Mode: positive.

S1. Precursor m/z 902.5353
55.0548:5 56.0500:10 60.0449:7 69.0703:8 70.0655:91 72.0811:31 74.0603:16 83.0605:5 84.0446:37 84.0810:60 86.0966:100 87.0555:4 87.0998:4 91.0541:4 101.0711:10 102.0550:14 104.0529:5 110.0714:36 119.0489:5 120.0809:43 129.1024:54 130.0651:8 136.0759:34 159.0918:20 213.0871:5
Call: Small ions: 159.0918 C10H11N2+, 136.0759 C8H10NO+, 130.0651 C9H8N+, 129.1024 C6H13N2O+, 120.0809 C8H10N+, 110.0714 C5H8N3+, 102.0550 C4H8NO2+, 101.0711 C4H9N2O+, 86.0966 C5H12N+, 84.0810 C5H10N+, 84.0446 C4H6NO+, 83.0605 C4H7N2+, 74.0603 C3H8NO+, 72.0811 C4H10N+, 70.0655 C4H8N+, 69.0703 C5H9+, 60.0449 C2H6NO+, 56.0500 C3H6N+. Possible markers: 159.0918 (tryptophan immonium), 136.0759 (tyrosine immonium), 120.0809 (phenylalanine immonium). RT = 267 s

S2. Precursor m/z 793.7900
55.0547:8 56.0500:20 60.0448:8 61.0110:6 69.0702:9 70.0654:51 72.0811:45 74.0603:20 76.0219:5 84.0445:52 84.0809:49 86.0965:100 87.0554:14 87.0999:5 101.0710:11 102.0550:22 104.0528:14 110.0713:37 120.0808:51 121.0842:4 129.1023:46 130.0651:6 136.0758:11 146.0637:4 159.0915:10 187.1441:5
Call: Small ions: 159.0915 C10H11N2+, 136.0758 C8H10NO+, 130.0651 C9H8N+, 129.1023 C6H13N2O+, 120.0808 C8H10N+, 110.0713 C5H8N3+, 102.0550 C4H8NO2+, 101.0710 C4H9N2O+, 87.0554 C3H7N2O+, 86.0965 C5H12N+, 84.0809 C5H10N+, 84.0445 C4H6NO+, 74.0603 C3H8NO+, 72.0811 C4H10N+, 70.0654 C4H8N+, 69.0702 C5H9+, 60.0448 C2H6NO+, 56.0500 C3H6N+, 55.0547 C4H7+. Possible markers: 120.0808 (phenylalanine immonium), 110.0713 (histidine immonium), 86.0965 (leucine or isoleucine immonium). RT = 267 s

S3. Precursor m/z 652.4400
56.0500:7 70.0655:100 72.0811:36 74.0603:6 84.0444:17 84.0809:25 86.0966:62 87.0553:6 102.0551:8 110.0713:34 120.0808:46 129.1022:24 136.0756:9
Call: Small ions: 136.0756 C8H10NO+, 129.1022 C6H13N2O+, 120.0808 C8H10N+, 110.0713 C5H8N3+, 102.0551 C4H8NO2+, 87.0553 C3H7N2O+, 86.0966 C5H12N+, 84.0809 C5H10N+, 84.0444 C4H6NO+, 74.0603 C3H8NO+, 72.0811 C4H10N+, 70.0655 C4H8N+, 56.0500 C3H6N+. Possible markers: 120.0808 (phenylalanine immonium), 110.0713 (histidine immonium), 86.0966 (leucine or isoleucine immonium). RT = 268 s

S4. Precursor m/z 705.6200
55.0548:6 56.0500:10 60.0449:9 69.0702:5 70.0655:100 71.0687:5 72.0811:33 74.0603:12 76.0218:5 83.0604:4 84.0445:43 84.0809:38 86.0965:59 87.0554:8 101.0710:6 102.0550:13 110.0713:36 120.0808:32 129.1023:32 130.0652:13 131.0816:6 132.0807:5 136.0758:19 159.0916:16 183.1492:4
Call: Small ions: 159.0916 C10H11N2+, 136.0758 C8H10NO+, 132.0807 C9H10N+, 131.0816 C5H11N2O2+, 130.0652 C9H8N+, 129.1023 C6H13N2O+, 120.0808 C8H10N+, 110.0713 C5H8N3+, 102.0550 C4H8NO2+, 101.0710 C4H9N2O+, 87.0554 C3H7N2O+, 86.0965 C5H12N+, 84.0809 C5H10N+, 84.0445 C4H6NO+, 74.0603 C3H8NO+, 72.0811 C4H10N+, 70.0655 C4H8N+, 69.0702 C5H9+, 60.0449 C2H6NO+, 56.0500 C3H6N+, 55.0548 C4H7+. Possible markers: 159.0916 (tryptophan immonium), 136.0758 (tyrosine immonium), 120.0808 (phenylalanine immonium). RT = 269 s

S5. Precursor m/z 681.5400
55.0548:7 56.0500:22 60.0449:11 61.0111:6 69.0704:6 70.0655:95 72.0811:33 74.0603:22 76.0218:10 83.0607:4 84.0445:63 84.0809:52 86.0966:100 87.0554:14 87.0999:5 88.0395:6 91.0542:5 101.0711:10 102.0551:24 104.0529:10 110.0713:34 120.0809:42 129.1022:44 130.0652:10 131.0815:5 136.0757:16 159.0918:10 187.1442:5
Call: Ranked ion formulas (unconfirmed): C39H73N2O7+ (score 0.52, explains 88%). Under C39H73N2O7+: assigned ions: 187.1442 C9H19N2O2+, 159.0918 C10H11N2+, 136.0757 C8H10NO+, 131.0815 C5H11N2O2+, 130.0652 C9H8N+, 129.1022 C6H13N2O+, 120.0809 C8H10N+, 102.0551 C4H8NO2+, 101.0711 C4H9N2O+, 91.0542 C7H7+, 88.0395 C3H6NO2+, 87.0554 C3H7N2O+, 86.0966 C5H12N+, 84.0809 C5H10N+, 84.0445 C4H6NO+, 83.0607 C4H7N2+, 74.0603 C3H8NO+, 72.0811 C4H10N+, 70.0655 C4H8N+, 69.0704 C5H9+, 60.0449 C2H6NO+, 56.0500 C3H6N+, 55.0548 C4H7+. RT = 270 s

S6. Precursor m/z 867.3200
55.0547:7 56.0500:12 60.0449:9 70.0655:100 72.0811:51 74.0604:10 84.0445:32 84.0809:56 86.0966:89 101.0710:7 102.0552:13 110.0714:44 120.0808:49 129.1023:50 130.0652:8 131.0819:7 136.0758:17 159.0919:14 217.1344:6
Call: Small ions: 159.0919 C10H11N2+, 136.0758 C8H10NO+, 131.0819 C5H11N2O2+, 130.0652 C9H8N+, 129.1023 C6H13N2O+, 120.0808 C8H10N+, 110.0714 C5H8N3+, 102.0552 C4H8NO2+, 101.0710 C4H9N2O+, 86.0966 C5H12N+, 84.0809 C5H10N+, 84.0445 C4H6NO+, 74.0604 C3H8NO+, 72.0811 C4H10N+, 70.0655 C4H8N+, 60.0449 C2H6NO+, 56.0500 C3H6N+, 55.0547 C4H7+. Possible markers: 136.0758 (tyrosine immonium), 120.0808 (phenylalanine immonium), 110.0714 (histidine immonium). RT = 271 s

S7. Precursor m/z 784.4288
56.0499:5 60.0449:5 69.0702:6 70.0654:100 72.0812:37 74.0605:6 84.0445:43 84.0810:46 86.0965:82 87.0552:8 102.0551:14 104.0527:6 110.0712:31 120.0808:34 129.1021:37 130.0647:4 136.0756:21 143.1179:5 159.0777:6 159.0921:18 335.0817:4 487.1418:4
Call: Small ions: 159.0921 C10H11N2+, 136.0756 C8H10NO+, 129.1021 C6H13N2O+, 120.0808 C8H10N+, 110.0712 C5H8N3+, 102.0551 C4H8NO2+, 87.0552 C3H7N2O+, 86.0965 C5H12N+, 84.0810 C5H10N+, 84.0445 C4H6NO+, 74.0605 C3H8NO+, 72.0812 C4H10N+, 70.0654 C4H8N+, 69.0702 C5H9+, 60.0449 C2H6NO+, 56.0499 C3H6N+. Possible markers: 159.0921 (tryptophan immonium), 136.0756 (tyrosine immonium), 120.0808 (phenylalanine immonium). RT = 274 s

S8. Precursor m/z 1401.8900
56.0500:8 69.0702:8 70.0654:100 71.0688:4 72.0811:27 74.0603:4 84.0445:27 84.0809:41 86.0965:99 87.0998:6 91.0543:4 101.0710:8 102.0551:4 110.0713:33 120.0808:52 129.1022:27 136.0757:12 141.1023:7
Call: Small ions: 141.1023 C7H13N2O+, 136.0757 C8H10NO+, 129.1022 C6H13N2O+, 120.0808 C8H10N+, 110.0713 C5H8N3+, 101.0710 C4H9N2O+, 86.0965 C5H12N+, 84.0809 C5H10N+, 84.0445 C4H6NO+, 72.0811 C4H10N+, 70.0654 C4H8N+, 69.0702 C5H9+, 56.0500 C3H6N+. Possible markers: 120.0808 (phenylalanine immonium), 110.0713 (histidine immonium), 86.0965 (leucine or isoleucine immonium). RT = 274 s

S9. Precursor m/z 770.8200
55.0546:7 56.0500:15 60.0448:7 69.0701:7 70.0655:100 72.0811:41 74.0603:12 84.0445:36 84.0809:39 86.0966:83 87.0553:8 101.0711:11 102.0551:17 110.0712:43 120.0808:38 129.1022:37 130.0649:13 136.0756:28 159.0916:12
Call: Small ions: 159.0916 C10H11N2+, 136.0756 C8H10NO+, 130.0649 C9H8N+, 129.1022 C6H13N2O+, 120.0808 C8H10N+, 110.0712 C5H8N3+, 102.0551 C4H8NO2+, 101.0711 C4H9N2O+, 87.0553 C3H7N2O+, 86.0966 C5H12N+, 84.0809 C5H10N+, 84.0445 C4H6NO+, 74.0603 C3H8NO+, 72.0811 C4H10N+, 70.0655 C4H8N+, 69.0701 C5H9+, 60.0448 C2H6NO+, 56.0500 C3H6N+, 55.0546 C4H7+. Possible markers: 136.0756 (tyrosine immonium), 120.0808 (phenylalanine immonium), 110.0712 (histidine immonium). RT = 276 s

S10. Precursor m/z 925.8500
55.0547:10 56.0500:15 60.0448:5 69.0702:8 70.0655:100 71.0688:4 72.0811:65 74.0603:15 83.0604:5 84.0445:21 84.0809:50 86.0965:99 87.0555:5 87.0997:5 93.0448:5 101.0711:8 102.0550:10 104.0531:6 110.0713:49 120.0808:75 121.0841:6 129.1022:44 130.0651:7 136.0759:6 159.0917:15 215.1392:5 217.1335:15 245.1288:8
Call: Small ions: 159.0917 C10H11N2+, 136.0759 C8H10NO+, 130.0651 C9H8N+, 129.1022 C6H13N2O+, 120.0808 C8H10N+, 110.0713 C5H8N3+, 102.0550 C4H8NO2+, 101.0711 C4H9N2O+, 87.0555 C3H7N2O+, 86.0965 C5H12N+, 84.0809 C5H10N+, 84.0445 C4H6NO+, 74.0603 C3H8NO+, 72.0811 C4H10N+, 70.0655 C4H8N+, 69.0702 C5H9+, 60.0448 C2H6NO+, 56.0500 C3H6N+, 55.0547 C4H7+. Possible markers: 120.0808 (phenylalanine immonium), 110.0713 (histidine immonium), 86.0965 (leucine or isoleucine immonium). RT = 277 s

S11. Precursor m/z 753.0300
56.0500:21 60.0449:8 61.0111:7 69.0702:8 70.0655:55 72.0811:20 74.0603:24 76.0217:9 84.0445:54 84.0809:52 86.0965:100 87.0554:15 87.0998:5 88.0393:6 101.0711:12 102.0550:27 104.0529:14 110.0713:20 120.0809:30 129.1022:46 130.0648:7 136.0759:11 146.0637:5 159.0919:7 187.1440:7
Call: Small ions: 159.0919 C10H11N2+, 136.0759 C8H10NO+, 130.0648 C9H8N+, 129.1022 C6H13N2O+, 120.0809 C8H10N+, 110.0713 C5H8N3+, 102.0550 C4H8NO2+, 101.0711 C4H9N2O+, 88.0393 C3H6NO2+, 87.0554 C3H7N2O+, 86.0965 C5H12N+, 84.0809 C5H10N+, 84.0445 C4H6NO+, 74.0603 C3H8NO+, 72.0811 C4H10N+, 70.0655 C4H8N+, 69.0702 C5H9+, 60.0449 C2H6NO+, 56.0500 C3H6N+. Possible markers: 120.0809 (phenylalanine immonium), 110.0713 (histidine immonium), 86.0965 (leucine or isoleucine immonium). RT = 278 s

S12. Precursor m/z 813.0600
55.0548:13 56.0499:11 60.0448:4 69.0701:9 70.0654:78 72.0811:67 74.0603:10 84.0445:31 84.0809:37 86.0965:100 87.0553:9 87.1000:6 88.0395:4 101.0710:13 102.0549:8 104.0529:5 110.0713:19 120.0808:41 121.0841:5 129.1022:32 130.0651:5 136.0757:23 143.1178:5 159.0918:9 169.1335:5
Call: Small ions: 159.0918 C10H11N2+, 136.0757 C8H10NO+, 129.1022 C6H13N2O+, 120.0808 C8H10N+, 110.0713 C5H8N3+, 102.0549 C4H8NO2+, 101.0710 C4H9N2O+, 87.0553 C3H7N2O+, 86.0965 C5H12N+, 84.0809 C5H10N+, 84.0445 C4H6NO+, 74.0603 C3H8NO+, 72.0811 C4H10N+, 70.0654 C4H8N+, 69.0701 C5H9+, 56.0499 C3H6N+, 55.0548 C4H7+. Possible markers: 136.0757 (tyrosine immonium), 120.0808 (phenylalanine immonium), 110.0713 (histidine immonium). RT = 279 s

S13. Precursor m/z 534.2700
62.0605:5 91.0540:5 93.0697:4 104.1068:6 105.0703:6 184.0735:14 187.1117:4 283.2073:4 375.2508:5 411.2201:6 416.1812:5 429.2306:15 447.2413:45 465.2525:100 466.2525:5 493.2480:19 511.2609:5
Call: Small ions: 105.0703 C8H9+, 104.1068 C5H14NO+, 62.0605 C2H8NO+. RT = 280 s

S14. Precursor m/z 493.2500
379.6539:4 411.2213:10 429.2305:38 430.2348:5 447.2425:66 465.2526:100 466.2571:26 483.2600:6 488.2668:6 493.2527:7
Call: Ranked ion formulas (unconfirmed): C32H33N2O3+ (score 0.33, explains 56%). RT = 281 s

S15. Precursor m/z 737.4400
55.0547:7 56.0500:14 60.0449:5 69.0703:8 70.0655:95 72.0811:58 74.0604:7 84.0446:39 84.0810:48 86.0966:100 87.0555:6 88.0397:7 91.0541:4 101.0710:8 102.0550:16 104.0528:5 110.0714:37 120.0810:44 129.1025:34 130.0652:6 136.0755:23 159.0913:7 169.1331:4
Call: Ranked ion formulas (unconfirmed): C39H65N2O9S+ (score 0.13, explains 94%). Small ions: 159.0913 C10H11N2+, 136.0755 C8H10NO+, 130.0652 C9H8N+, 129.1025 C6H13N2O+, 120.0810 C8H10N+, 110.0714 C5H8N3+, 102.0550 C4H8NO2+, 101.0710 C4H9N2O+, 88.0397 C3H6NO2+, 87.0555 C3H7N2O+, 86.0966 C5H12N+, 84.0810 C5H10N+, 84.0446 C4H6NO+, 74.0604 C3H8NO+, 72.0811 C4H10N+, 70.0655 C4H8N+, 69.0703 C5H9+, 56.0500 C3H6N+, 55.0547 C4H7+. Possible markers: 136.0755 (tyrosine immonium), 120.0810 (phenylalanine immonium), 110.0714 (histidine immonium). RT = 282 s

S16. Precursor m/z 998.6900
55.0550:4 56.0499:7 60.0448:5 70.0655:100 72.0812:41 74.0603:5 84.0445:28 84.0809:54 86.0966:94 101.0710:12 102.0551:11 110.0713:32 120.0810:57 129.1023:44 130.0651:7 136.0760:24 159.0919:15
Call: Small ions: 159.0919 C10H11N2+, 136.0760 C8H10NO+, 130.0651 C9H8N+, 129.1023 C6H13N2O+, 120.0810 C8H10N+, 110.0713 C5H8N3+, 102.0551 C4H8NO2+, 101.0710 C4H9N2O+, 86.0966 C5H12N+, 84.0809 C5H10N+, 84.0445 C4H6NO+, 74.0603 C3H8NO+, 72.0812 C4H10N+, 70.0655 C4H8N+, 60.0448 C2H6NO+, 56.0499 C3H6N+. Possible markers: 159.0919 (tryptophan immonium), 136.0760 (tyrosine immonium), 120.0810 (phenylalanine immonium). RT = 283 s

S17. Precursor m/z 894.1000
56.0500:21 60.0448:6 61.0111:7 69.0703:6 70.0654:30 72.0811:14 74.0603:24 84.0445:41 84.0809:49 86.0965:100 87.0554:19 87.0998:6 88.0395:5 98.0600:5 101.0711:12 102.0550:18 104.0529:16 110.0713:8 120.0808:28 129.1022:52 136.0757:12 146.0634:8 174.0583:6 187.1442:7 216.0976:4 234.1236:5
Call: Small ions: 136.0757 C8H10NO+, 129.1022 C6H13N2O+, 120.0808 C8H10N+, 110.0713 C5H8N3+, 102.0550 C4H8NO2+, 101.0711 C4H9N2O+, 87.0554 C3H7N2O+, 86.0965 C5H12N+, 84.0809 C5H10N+, 84.0445 C4H6NO+, 74.0603 C3H8NO+, 72.0811 C4H10N+, 70.0654 C4H8N+, 69.0703 C5H9+, 60.0448 C2H6NO+, 56.0500 C3H6N+. Possible markers: 120.0808 (phenylalanine immonium), 86.0965 (leucine or isoleucine immonium), 84.0809 (lysine or pipecolate immonium). RT = 286 s

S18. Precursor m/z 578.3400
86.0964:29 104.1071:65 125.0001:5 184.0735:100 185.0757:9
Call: Small ions: 104.1071 C5H14NO+, 86.0964 C5H12N+. Possible markers: 104.1071 (choline). RT = 288 s

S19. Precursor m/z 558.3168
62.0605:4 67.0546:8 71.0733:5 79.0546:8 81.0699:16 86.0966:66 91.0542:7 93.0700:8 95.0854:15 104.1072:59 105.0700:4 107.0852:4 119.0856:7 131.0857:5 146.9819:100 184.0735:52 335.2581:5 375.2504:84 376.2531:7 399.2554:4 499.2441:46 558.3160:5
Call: Likely formula C26H50NO8P ([M+Na]+, ion C26H50NNaO8P+). Class: Glycerophospholipids. Estimated probability 0.89. RT = 293 s.
Fragment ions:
- 62.0605: C2H8NO+
- 67.0546: C5H7+
- 79.0546: C6H7+
- 81.0699: C6H9+
- 86.0966: C5H12N+
- 91.0542: C7H7+
- 93.0700: C7H9+
- 95.0854: C7H11+
- 104.1072: C5H14NO+
- 105.0700: C8H9+
- 107.0852: C8H11+
- 119.0856: C9H11+
- 131.0857: C10H11+
- 146.9819: C2H5NaO4P+
- 335.2581: C21H35O3+
- 375.2504: C21H36NaO4+
- 499.2441: C23H41NaO8P+
- 558.3160: C26H50NNaO8P+ precursor

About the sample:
Sample origin: Mus musculus
Mass spectrometer: Q Exactive
Preparation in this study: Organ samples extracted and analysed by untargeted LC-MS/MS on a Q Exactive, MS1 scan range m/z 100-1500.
Sample metadata: sex: female; material: liver
Project: ABX 3D Mouse Plates 22-28
Tags: 3DMouse
Repository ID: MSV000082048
